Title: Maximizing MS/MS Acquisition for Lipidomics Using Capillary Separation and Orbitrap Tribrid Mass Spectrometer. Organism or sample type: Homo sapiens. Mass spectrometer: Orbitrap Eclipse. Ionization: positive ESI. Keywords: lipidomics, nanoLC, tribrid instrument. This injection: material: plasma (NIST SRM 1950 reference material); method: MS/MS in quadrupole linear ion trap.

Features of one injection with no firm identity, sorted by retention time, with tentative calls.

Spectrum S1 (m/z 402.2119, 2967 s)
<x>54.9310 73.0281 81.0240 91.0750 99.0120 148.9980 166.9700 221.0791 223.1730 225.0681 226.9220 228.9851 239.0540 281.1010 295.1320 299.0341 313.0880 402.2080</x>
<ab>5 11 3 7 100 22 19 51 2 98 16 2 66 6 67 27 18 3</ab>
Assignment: Likely siloxane background ion. This scan alone may not settle the call. Estimated probability 0.93.

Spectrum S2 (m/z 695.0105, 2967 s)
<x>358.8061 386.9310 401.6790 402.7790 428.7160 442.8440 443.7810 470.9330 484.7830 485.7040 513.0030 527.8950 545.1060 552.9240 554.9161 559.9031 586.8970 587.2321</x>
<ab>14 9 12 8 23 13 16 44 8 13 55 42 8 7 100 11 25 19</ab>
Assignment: Likely inorganic or metal-containing ion. Estimated probability 0.65.

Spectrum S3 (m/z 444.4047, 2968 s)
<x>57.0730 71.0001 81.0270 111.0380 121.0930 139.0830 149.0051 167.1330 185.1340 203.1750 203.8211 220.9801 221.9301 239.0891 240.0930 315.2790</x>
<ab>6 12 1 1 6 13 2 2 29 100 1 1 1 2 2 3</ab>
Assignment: Best ion formula, uncertain: C26H54NO4+. Much of the strong signal is not assigned to this ion.

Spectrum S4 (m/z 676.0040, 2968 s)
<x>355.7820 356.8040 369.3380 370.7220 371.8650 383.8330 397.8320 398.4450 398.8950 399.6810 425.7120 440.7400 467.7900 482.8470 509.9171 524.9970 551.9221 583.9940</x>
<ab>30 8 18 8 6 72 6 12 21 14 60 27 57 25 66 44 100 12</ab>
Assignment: Likely inorganic or metal-containing ion. Estimated probability 0.65.

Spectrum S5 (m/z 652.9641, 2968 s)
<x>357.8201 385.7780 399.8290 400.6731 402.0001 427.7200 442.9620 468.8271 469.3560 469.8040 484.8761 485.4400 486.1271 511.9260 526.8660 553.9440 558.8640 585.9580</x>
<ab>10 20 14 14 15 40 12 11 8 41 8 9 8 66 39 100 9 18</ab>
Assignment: Likely inorganic or metal-containing ion. Estimated probability 0.65.

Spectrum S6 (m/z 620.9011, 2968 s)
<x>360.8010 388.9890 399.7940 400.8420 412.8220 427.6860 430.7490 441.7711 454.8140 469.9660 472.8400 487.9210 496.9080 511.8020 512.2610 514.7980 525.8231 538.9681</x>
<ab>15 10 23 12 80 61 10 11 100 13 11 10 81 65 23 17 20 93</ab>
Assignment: Likely inorganic or metal-containing ion. Estimated probability 0.65.

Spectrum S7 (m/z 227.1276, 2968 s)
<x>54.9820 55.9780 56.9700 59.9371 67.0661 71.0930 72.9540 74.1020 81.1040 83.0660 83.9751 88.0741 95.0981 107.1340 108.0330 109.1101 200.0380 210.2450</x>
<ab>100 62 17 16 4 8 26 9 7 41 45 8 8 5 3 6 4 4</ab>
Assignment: The ion is C12H19O4+. This scan alone may not settle the call. Much of the strong signal is not assigned to this ion.

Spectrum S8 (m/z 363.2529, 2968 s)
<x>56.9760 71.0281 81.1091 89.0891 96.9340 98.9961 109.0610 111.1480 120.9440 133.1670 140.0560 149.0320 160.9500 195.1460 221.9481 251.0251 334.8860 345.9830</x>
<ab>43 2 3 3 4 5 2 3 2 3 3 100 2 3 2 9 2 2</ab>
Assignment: The ion is C22H35O4+. This scan alone may not settle the call. Much of the strong signal is not assigned to this ion.

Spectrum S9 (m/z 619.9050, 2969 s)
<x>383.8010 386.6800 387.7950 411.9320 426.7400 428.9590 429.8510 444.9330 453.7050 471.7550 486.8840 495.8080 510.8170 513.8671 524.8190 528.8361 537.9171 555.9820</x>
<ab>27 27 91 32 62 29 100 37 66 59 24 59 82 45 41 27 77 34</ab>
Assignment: Likely inorganic or metal-containing ion. Estimated probability 0.65.

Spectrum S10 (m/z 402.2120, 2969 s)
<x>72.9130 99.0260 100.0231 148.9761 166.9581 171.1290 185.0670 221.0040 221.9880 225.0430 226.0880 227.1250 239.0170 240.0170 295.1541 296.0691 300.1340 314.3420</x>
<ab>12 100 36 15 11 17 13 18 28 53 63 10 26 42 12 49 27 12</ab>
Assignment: Best ion formula, uncertain: C19H32NO8+. Much of the strong signal is not assigned to this ion.

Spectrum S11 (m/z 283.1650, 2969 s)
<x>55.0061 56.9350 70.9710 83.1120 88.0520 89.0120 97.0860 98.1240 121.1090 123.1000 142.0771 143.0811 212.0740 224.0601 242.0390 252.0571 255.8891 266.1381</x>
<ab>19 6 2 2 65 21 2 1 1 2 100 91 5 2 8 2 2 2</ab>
<ann>"" "" "" "" "" "" "" "" "" "" "C11H10+•" "C6H11N2O2+" "" "" "" "" "" ""</ann>
Assignment: Best ion formula, uncertain: C14H23N2O4+. This scan alone may not settle the call. Estimated probability 0.72.
Structure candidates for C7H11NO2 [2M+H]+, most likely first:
0.24 1-morpholin-4-ylprop-2-en-1-one, C=CC(=O)N1CCOCC1
0.76 not listed

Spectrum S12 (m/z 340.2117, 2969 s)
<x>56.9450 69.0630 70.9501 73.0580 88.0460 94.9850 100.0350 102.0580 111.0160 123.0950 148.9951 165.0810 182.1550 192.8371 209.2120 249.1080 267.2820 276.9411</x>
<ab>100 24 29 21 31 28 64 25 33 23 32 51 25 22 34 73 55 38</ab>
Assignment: Best ion formula, uncertain: C18H30NO5+. Much of the strong signal is not assigned to this ion.

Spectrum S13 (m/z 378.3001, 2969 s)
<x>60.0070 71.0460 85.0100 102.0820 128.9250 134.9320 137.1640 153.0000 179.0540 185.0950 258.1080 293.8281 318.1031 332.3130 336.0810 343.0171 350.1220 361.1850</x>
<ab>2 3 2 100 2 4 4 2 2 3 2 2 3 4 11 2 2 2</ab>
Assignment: Best ion formula, uncertain: C23H40NO3+. Much of the strong signal is not assigned to this ion.

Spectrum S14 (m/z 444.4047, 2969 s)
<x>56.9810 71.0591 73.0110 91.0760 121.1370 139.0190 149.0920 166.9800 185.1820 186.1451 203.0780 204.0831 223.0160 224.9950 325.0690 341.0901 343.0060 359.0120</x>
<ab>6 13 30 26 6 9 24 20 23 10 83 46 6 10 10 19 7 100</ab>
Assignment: Best ion formula, uncertain: C26H54NO4+. Much of the strong signal is not assigned to this ion.

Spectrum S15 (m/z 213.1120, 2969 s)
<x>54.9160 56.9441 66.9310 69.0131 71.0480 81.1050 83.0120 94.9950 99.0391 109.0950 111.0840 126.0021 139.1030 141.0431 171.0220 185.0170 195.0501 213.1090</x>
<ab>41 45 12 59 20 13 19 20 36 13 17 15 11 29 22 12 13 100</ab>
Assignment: No annotation.

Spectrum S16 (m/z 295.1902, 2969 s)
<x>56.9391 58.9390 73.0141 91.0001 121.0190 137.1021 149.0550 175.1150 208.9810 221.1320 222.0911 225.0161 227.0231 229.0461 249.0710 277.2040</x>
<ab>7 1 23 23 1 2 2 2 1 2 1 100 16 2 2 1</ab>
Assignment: Best ion formula, uncertain: C17H27O4+. This ion alone may not settle the call. Much of the strong signal is not assigned to this ion.

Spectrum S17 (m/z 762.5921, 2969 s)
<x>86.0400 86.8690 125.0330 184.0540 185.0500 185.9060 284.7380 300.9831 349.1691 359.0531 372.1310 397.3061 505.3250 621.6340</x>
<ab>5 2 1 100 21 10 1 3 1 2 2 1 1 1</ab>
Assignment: Best ion formula, uncertain: C42H83NO8P+. The selected precursor is its M+2 isotope peak.

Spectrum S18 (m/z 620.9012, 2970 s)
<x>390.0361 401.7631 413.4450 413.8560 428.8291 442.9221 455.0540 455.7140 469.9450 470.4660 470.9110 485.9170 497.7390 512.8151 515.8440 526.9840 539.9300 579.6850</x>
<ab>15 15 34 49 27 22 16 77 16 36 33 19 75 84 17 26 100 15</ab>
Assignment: Likely inorganic or metal-containing ion. Estimated probability 0.65.

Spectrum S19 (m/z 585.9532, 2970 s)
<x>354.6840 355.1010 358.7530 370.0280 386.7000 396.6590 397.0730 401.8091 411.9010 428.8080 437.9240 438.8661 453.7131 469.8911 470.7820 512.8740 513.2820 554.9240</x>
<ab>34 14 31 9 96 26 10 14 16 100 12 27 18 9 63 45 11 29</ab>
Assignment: Likely inorganic or metal-containing ion. Estimated probability 0.65.

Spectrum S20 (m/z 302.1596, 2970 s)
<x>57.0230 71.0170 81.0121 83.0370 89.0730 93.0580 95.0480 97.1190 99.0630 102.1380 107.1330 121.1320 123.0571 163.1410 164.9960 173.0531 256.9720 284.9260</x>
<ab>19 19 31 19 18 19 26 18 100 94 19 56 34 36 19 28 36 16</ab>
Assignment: The ion is C14H24NO6+. This scan alone may not settle the call. Much of the strong signal is not assigned to this ion.

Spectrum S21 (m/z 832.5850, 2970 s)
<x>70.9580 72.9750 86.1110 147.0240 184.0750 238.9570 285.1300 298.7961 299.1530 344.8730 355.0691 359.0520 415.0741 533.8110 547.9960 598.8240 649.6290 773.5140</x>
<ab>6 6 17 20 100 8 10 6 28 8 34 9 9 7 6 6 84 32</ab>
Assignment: Probably PC 40:7, C48H82NO8P, as [M+H]+.

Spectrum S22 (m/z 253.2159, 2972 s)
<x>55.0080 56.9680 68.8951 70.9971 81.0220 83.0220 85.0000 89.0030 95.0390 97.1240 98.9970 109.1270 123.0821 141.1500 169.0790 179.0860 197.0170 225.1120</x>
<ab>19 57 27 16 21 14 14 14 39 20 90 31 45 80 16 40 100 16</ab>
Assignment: Unassigned.

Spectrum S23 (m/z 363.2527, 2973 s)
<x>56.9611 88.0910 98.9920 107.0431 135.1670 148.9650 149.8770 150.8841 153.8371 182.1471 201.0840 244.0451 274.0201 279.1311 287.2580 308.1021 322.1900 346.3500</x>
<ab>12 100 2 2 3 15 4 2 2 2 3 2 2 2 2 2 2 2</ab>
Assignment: Best ion formula, uncertain: C22H35O4+. Much of the strong signal is not assigned to this ion.

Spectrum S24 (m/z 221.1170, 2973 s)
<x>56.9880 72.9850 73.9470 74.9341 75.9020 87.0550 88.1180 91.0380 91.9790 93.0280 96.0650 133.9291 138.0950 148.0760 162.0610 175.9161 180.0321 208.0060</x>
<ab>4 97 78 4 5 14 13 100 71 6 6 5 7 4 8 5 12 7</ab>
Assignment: Best ion formula, uncertain: C13H17O3+. Much of the strong signal is not assigned to this ion.

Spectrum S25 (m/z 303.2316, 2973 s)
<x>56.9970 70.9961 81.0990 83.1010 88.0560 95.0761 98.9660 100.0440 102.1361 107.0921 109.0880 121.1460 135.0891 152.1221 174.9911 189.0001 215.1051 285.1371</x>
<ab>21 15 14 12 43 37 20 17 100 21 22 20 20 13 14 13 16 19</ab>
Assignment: Unknown.
